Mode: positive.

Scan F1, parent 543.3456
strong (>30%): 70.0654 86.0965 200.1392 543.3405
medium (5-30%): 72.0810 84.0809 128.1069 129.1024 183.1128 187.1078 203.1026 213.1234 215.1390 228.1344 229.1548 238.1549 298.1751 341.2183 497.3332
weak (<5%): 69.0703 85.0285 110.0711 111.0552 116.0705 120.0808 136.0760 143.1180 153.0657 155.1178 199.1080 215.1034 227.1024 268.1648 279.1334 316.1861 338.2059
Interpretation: Small ions: 155.1178 C8H15N2O+, 153.0657 C7H9N2O2+, 136.0760 C8H10NO+, 129.1024 C6H13N2O+, 128.1069 C7H14NO+, 120.0808 C8H10N+, 116.0705 C5H10NO2+, 111.0552 C5H7N2O+, 110.0711 C5H8N3+, 86.0965 C5H12N+, 85.0285 C4H5O2+, 84.0809 C5H10N+, 72.0810 C4H10N+, 70.0654 C4H8N+. Observed at 159 s.

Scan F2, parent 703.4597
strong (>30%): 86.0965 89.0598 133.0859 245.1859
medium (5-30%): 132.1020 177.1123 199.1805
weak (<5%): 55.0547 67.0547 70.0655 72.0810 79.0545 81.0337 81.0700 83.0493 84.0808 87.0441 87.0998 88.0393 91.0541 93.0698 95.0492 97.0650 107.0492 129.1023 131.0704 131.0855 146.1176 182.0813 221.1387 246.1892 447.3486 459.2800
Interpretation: Small ions: 132.1020 C6H14NO2+, 89.0598 C4H9O2+, 86.0965 C5H12N+. Observed at 165 s.

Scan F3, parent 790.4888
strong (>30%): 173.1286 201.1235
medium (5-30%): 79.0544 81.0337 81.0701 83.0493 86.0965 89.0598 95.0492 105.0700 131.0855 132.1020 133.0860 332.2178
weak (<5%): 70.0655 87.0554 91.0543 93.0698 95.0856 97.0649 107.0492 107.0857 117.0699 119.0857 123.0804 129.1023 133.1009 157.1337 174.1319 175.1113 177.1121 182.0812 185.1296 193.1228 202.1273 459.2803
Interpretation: Small ions: 173.1286 C8H17N2O2+, 132.1020 C6H14NO2+, 131.0855 C10H11+, 105.0700 C8H9+, 95.0492 C6H7O+, 89.0598 C4H9O2+, 86.0965 C5H12N+, 83.0493 C5H7O+, 81.0701 C6H9+, 81.0337 C5H5O+, 79.0544 C6H7+. Observed at 165 s.

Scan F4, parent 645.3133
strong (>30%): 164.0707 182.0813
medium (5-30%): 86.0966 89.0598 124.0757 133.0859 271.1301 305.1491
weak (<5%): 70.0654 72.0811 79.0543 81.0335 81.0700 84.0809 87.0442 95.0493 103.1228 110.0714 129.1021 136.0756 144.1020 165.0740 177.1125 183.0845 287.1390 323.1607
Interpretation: Small ions: 124.0757 C7H10NO+, 89.0598 C4H9O2+, 86.0966 C5H12N+. Observed at 170 s.

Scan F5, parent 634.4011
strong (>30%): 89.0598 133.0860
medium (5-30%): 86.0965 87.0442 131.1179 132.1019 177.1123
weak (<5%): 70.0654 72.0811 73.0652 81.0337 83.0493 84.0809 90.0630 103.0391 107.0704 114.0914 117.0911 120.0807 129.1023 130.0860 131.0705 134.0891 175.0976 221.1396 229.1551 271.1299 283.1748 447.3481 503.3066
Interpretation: Likely formula C28H56O14 ([M+NH4]+, ion C28H60NO14+). Observed at 172 s.
Annotated peaks: 177.1123 C8H17O4+ | 89.0598 C4H9O2+ | 87.0442 C4H7O2+
Possible structures (probability): CC(C)(C)OC(=O)COCCOCCOCCOCCOCCOCCOCCOCCOCCOCCOCCO as [M+NH4]+ (0.10) | NCCOCCOCCOCCOCCOCCOCCOCCOCCOCCOCCOCCOCCOCCO as [M+H]+ (0.05) | C=COCCOCCOCCOCCOCCOCCOCCOCCOCCOCCOCCOCCOCCO as [M+NH4]+ (in silico) (0.05) | none of these (0.80)

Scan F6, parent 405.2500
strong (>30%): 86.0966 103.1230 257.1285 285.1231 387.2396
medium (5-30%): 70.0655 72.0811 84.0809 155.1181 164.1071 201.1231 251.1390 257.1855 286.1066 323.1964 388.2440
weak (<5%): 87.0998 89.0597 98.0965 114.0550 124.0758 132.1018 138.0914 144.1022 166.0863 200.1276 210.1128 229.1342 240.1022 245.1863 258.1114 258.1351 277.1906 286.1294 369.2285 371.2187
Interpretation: Ion formula probably C21H33N4O4+. Observed at 174 s.
Annotated peaks: 387.2396 C21H31N4O3+ | 323.1964 C17H27N2O4+ | 257.1855 C13H25N2O3+ | 257.1285 C15H17N2O2+ | 251.1390 C13H19N2O3+ | 201.1231 C9H17N2O3+ | 164.1071 C10H14NO+ | 155.1181 C8H15N2O+ | 103.1230 C5H15N2+ | 86.0966 C5H12N+ | 84.0809 C5H10N+ | 72.0811 C4H10N+ | 70.0655 C4H8N+

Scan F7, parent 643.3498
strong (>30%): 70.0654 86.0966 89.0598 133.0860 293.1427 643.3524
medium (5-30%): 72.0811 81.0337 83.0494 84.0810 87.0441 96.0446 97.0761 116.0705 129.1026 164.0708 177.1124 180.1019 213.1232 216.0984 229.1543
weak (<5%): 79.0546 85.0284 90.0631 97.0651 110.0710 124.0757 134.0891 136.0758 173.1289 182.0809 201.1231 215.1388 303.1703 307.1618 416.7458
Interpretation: Small ions: 129.1026 C6H13N2O+, 116.0705 C5H10NO2+, 97.0761 C5H9N2+, 96.0446 C5H6NO+, 89.0598 C4H9O2+, 87.0441 C4H7O2+, 86.0966 C5H12N+, 84.0810 C5H10N+, 83.0494 C5H7O+, 81.0337 C5H5O+, 72.0811 C4H10N+, 70.0654 C4H8N+. Observed at 176 s.

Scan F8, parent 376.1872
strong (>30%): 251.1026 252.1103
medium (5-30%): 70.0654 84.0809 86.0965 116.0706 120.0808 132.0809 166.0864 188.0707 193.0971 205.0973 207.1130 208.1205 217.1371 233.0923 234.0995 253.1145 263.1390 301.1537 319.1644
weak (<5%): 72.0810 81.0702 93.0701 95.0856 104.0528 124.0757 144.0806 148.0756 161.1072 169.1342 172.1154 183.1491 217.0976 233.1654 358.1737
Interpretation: Small ions: 132.0809 C9H10N+, 120.0808 C8H10N+, 116.0706 C5H10NO2+, 86.0965 C5H12N+, 84.0809 C5H10N+, 70.0654 C4H8N+. Candidate ion formulas, none certain: C19H26N3O5+ (score 0.47, explains 93%). Observed at 181 s.

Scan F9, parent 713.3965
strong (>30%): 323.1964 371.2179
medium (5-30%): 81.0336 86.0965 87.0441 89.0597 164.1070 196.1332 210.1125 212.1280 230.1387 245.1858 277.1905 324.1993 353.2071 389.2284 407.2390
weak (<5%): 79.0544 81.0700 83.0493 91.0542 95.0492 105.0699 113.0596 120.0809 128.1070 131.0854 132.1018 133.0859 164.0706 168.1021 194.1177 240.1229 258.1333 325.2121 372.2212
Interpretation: Small ions: 164.1070 C10H14NO+, 89.0597 C4H9O2+, 87.0441 C4H7O2+, 86.0965 C5H12N+, 81.0336 C5H5O+. Observed at 184 s.

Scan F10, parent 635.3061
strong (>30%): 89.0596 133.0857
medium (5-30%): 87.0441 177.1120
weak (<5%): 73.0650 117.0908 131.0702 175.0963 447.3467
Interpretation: Candidate ion formulas, none certain: C33H47O12+ (score 0.80, explains 100%). If right, neutral C33H46O12, [M+H]+. Under C33H47O12+: fragment formulas: 177.1120 C8H17O4+, 89.0596 C4H9O2+, 87.0441 C4H7O2+. Observed at 186 s.

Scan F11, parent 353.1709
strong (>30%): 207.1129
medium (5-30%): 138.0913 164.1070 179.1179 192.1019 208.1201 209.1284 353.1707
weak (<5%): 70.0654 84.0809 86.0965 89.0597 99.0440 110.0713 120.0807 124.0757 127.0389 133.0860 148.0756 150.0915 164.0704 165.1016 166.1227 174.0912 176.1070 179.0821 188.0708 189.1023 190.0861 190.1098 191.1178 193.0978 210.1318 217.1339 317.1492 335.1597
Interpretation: Losses from the precursor: C6H10O4 to 207.1129. Candidate ion formulas, none certain: C17H25N2O6+ (score 0.64, explains 100%). If right, neutral C17H24N2O6, [M+H]+. Under C17H25N2O6+: main product ions: 335.1597 C17H23N2O5+, 209.1284 C11H17N2O2+, 207.1129 C11H15N2O2+, 192.1019 C11H14NO2+, 179.1179 C10H15N2O+, 164.1070 C10H14NO+, 138.0913 C8H12NO+, 120.0807 C8H10N+. Observed at 186 s.

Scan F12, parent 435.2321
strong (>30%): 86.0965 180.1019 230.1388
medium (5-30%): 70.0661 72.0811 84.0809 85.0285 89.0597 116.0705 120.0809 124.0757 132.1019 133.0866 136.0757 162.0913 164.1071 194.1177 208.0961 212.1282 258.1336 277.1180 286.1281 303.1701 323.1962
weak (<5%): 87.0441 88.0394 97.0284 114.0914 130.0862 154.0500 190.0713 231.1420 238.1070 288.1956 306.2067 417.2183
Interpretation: Small ions: 164.1071 C10H14NO+, 136.0757 C8H10NO+, 132.1019 C6H14NO2+, 124.0757 C7H10NO+, 120.0809 C8H10N+, 116.0705 C5H10NO2+, 89.0597 C4H9O2+, 86.0965 C5H12N+, 85.0285 C4H5O2+, 84.0809 C5H10N+, 72.0811 C4H10N+. Candidate ion formulas, none certain: C19H35N2O9+ (score 0.50, explains 92%). Observed at 189 s.

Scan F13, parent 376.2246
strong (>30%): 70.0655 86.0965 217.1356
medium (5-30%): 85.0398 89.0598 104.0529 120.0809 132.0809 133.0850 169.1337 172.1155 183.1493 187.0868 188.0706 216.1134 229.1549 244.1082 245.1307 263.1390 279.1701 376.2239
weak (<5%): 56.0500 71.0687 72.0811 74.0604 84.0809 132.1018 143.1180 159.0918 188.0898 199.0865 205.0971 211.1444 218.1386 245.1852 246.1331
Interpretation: Likely formula C20H29N3O4 ([M+H]+, ion C20H30N3O4+). Observed at 191 s.
Annotated peaks: 376.2239 C20H30N3O4+ precursor | 279.1701 C15H23N2O3+ | 263.1390 C14H19N2O3+ | 244.1082 C13H14N3O2+ | 229.1549 C11H21N2O3+ | 216.1134 C12H14N3O+ | 188.0706 C11H10NO2+ | 187.0868 C11H11N2O+ | 183.1493 C10H19N2O+ | 169.1337 C9H17N2O+ | 159.0918 C10H11N2+ | 132.1018 C6H14NO2+ | 132.0809 C9H10N+ | 120.0809 C8H10N+ | 86.0965 C5H12N+ | 85.0398 C3H5N2O+ | 84.0809 C5H10N+ | 70.0655 C4H8N+

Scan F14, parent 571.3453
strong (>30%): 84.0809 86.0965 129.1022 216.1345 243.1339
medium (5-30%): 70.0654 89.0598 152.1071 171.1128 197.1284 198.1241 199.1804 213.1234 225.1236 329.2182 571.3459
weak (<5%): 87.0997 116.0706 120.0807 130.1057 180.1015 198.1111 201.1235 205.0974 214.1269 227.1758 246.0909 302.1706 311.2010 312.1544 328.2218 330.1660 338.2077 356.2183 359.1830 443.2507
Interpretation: Likely formula C26H46N6O8 ([M+H]+, ion C26H47N6O8+). Observed at 191 s.
Annotated peaks: 571.3459 C26H47N6O8+ precursor | 356.2183 C17H30N3O5+ | 329.2182 C15H29N4O4+ | 243.1339 C11H19N2O4+ | 227.1758 C12H23N2O2+ | 225.1236 C11H17N2O3+ | 216.1345 C9H18N3O3+ | 213.1234 C10H17N2O3+ | 199.1804 C11H23N2O+ | 198.1241 C9H16N3O2+ | 197.1284 C10H17N2O2+ | 180.1015 C10H14NO2+ | 171.1128 C8H15N2O2+ | 152.1071 C9H14NO+ | 129.1022 C6H13N2O+ | 89.0598 C4H9O2+ | 86.0965 C5H12N+ | 84.0809 C5H10N+ | 70.0654 C4H8N+

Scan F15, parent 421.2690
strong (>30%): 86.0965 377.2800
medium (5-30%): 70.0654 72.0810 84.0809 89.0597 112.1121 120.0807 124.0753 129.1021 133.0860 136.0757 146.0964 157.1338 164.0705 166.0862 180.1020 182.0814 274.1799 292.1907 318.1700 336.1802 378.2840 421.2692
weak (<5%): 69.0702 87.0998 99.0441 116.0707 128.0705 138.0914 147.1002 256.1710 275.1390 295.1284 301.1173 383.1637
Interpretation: Ion formula probably C23H37N2O5+. Observed at 192 s.
Annotated peaks: 421.2692 C23H37N2O5+ precursor | 377.2800 C22H37N2O3+ | 336.1802 C18H26NO5+ | 318.1700 C18H24NO4+ | 295.1284 C14H19N2O5+ | 292.1907 C17H26NO3+ | 275.1390 C15H19N2O3+ | 274.1799 C17H24NO2+ | 182.0814 C9H12NO3+ | 180.1020 C10H14NO2+ | 166.0862 C9H12NO2+ | 164.0705 C9H10NO2+ | 157.1338 C8H17N2O+ | 146.0964 C10H12N+ | 136.0757 C8H10NO+ | 129.1021 C6H13N2O+ | 128.0705 C6H10NO2+ | 124.0753 C7H10NO+ | 120.0807 C8H10N+ | 112.1121 C7H14N+ | 86.0965 C5H12N+ | 84.0809 C5H10N+ | 72.0810 C4H10N+ | 70.0654 C4H8N+ | 69.0702 C5H9+

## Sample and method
Organism: Homo sapiens
Instrument: Q Exactive
Study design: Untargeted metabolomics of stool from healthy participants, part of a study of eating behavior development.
This injection: extract: ethanol-water (9:1); clinical group: healthy; method: C18 RP-UHPLC, Q Exactive, positive mode; material: stool
Data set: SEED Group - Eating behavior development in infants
